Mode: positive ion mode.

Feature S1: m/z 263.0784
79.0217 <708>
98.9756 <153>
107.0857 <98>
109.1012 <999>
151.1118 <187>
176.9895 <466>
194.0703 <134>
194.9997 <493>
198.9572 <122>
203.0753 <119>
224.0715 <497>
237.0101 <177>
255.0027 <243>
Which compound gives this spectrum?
By mass alone: 109.1012 C8H13+, 107.0857 C8H11+.

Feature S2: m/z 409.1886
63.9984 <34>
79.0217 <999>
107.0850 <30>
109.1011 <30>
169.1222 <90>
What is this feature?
By mass alone: 169.1222 C10H17O2+. Candidate ion formulas, none certain: C18H33O8S+, score 0.15.

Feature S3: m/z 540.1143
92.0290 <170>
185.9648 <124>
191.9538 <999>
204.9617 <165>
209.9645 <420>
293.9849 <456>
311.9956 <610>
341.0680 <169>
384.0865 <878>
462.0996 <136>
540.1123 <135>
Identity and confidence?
Candidate ion formulas, none certain: C21H27NNaO12S+, score 0.08.

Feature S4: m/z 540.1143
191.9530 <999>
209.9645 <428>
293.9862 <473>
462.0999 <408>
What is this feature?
Likely inorganic or metal-containing ion.

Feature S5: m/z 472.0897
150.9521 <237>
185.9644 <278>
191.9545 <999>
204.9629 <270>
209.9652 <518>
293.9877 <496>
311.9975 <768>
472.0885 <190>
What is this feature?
Likely inorganic or metal-containing ion.

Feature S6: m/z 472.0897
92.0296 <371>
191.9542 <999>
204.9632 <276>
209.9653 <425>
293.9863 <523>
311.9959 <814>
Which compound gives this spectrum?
Likely inorganic or metal-containing ion.

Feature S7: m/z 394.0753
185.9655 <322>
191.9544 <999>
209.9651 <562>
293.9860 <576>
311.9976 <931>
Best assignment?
Likely inorganic or metal-containing ion.

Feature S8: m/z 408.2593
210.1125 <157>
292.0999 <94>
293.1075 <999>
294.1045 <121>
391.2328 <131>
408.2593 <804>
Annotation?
Mass differences fit NH3 to 391.2328. Ion formula C19H38NO8+; adduct and structure open. This scan alone may not settle the call. Much of the strong signal is not assigned to this ion.

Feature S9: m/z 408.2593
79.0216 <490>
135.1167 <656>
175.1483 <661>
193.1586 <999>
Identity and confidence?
Fragments: 193.1586 C13H21O+, 175.1483 C13H19+. Ion C19H38NO8+, likely [M+NH4]+ of C19H34O8; structure open.
Candidates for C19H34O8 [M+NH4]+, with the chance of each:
  CC1=C(CCC(C)O)C(C)(C)C(OC2OC(CO)C(O)C(O)C2O)C(O)C1, p=28%
  7-Megastigmene-3,6,9-triol 9-glucoside, CC(C=CC1(O)C(C)CC(O)CC1(C)C)OC1OC(CO)C(O)C(O)C1O, p=13%
  Turpinionoside D, CC1=C(CCC(C)O)C(C)(C)CC(OC2OC(CO)C(O)C(O)C2O)C1O, p=9%
  CC(O)C=CC1C(C)C(OC2OC(CO)C(O)C(O)C2O)C(O)CC1(C)C, p=3%
  other, p=47%

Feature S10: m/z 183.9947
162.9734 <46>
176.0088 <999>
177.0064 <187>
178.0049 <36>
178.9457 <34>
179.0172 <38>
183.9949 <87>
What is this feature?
Likely inorganic or metal-containing ion. This scan alone may not settle the call.

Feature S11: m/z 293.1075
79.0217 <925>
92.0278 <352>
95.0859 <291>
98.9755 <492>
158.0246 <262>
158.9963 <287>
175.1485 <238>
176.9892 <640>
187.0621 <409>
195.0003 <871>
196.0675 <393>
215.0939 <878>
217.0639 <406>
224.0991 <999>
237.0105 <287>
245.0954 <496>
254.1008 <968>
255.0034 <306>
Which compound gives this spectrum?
By mass alone: 95.0859 C7H11+.

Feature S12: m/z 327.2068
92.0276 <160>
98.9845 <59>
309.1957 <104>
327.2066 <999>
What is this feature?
Mass differences fit H2O to 309.1957. Tentative composition C20H27N2O2+.

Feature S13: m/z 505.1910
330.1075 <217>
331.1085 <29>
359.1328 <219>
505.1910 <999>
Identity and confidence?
Mass differences fit C6H10O4 to 359.1328. Ion formula C22H33O13+; adduct and structure open. This scan alone may not settle the call.

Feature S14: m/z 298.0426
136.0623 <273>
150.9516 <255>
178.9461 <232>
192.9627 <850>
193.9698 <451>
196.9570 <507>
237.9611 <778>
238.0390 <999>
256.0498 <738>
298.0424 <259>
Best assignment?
Likely inorganic or metal-containing ion.

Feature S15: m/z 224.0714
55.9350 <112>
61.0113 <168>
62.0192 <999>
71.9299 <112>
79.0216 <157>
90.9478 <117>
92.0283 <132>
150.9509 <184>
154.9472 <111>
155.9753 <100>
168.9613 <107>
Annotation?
Mass differences fit C5H8O4 to 92.0283, C6H10O5 to 62.0192.

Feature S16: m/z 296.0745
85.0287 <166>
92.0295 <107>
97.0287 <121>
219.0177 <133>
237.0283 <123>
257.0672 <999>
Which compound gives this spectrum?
By mass alone: 97.0287 C5H5O2+, 85.0287 C4H5O2+.

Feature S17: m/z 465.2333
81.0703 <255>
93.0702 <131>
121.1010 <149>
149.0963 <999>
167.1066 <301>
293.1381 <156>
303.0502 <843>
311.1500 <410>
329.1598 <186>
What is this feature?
Fragment formulas: 329.1598 C16H25O7+, 167.1066 C10H15O2+, 149.0963 C10H13O+, 121.1010 C9H13+, 93.0702 C7H9+, 81.0703 C6H9+. Ion C21H37O11+, likely [M+H]+ of C21H36O11; structure open.

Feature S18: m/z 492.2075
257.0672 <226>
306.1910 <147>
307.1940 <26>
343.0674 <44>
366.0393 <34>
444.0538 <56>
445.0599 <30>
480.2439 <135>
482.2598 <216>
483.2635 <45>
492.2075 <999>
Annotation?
Tentative composition C21H34NO12+. This scan alone may not settle the call.

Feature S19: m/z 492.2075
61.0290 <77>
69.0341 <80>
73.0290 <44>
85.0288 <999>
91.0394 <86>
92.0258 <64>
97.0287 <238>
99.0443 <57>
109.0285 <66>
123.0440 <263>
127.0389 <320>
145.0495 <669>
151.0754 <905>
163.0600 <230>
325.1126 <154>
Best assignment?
[M+NH4]+ of C21H30O12; probably C=CCc1ccc(OC2OC(COC3OC(CO)C(O)C(O)C3O)C(O)C(O)C2O)c(O)c1 or a near isomer. Likely class: Organooxygen compounds.

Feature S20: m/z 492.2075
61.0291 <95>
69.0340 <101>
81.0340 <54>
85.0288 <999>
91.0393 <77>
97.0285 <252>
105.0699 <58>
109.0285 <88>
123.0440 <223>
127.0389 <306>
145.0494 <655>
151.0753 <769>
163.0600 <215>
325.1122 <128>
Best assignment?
Peaks explained: 151.0753 C9H11O2+, 145.0494 C6H9O4+, 127.0389 C6H7O3+, 123.0440 C7H7O2+, 97.0285 C5H5O2+, 85.0288 C4H5O2+. [M+NH4]+ of C21H30O12; probably C=CCc1ccc(OC2OC(COC3OC(CO)C(O)C(O)C3O)C(O)C(O)C2O)c(O)c1 or a near isomer. Likely class: Organooxygen compounds.

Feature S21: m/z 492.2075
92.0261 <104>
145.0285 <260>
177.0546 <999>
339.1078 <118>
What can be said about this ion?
Assigned ions: 177.0546 C10H9O3+, 145.0285 C9H5O2+. Ion C21H34NO12+, likely [M+NH4]+ of C21H30O12; structure open.
Candidates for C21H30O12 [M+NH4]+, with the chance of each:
  6-Feruloylglucose 2,3,4-trihydroxy-3-methylbutylglycoside, COc1cc(C=CC(=O)OCC2OC(OCC(O)C(C)(O)CO)C(O)C(O)C2O)ccc1O, p=14%
  other, p=86%

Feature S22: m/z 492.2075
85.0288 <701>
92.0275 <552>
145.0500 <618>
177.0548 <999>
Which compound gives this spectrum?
Fragment formulas: 177.0548 C10H9O3+, 145.0500 C6H9O4+, 85.0288 C4H5O2+. Ion C21H34NO12+, likely [M+NH4]+ of C21H30O12; structure open.
Candidates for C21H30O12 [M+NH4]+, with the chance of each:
  6-Feruloylglucose 2,3,4-trihydroxy-3-methylbutylglycoside, COc1cc(C=CC(=O)OCC2OC(OCC(O)C(C)(O)CO)C(O)C(O)C2O)ccc1O, p=8%
  CC(=O)OCC1OC(OC2C(CO)OC(OCc3ccccc3)C(O)C2O)C(O)C(O)C1O, p=3%
  other, p=89%

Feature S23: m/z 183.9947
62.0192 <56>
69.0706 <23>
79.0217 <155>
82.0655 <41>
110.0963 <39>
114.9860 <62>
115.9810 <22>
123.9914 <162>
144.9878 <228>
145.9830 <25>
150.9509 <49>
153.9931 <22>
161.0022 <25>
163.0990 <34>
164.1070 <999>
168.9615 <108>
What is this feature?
Likely inorganic or metal-containing ion. This scan alone may not settle the call.

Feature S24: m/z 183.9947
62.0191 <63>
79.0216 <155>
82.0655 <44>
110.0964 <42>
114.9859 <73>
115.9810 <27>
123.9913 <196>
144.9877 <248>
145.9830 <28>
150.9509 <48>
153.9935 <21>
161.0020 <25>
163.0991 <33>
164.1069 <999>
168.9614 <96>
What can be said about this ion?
Likely inorganic or metal-containing ion. This scan alone may not settle the call.

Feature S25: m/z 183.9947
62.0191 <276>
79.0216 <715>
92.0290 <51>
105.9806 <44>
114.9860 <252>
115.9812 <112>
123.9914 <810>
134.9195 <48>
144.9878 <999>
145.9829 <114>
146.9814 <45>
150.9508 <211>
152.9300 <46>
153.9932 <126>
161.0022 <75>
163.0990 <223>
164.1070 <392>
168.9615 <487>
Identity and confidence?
Likely inorganic or metal-containing ion.
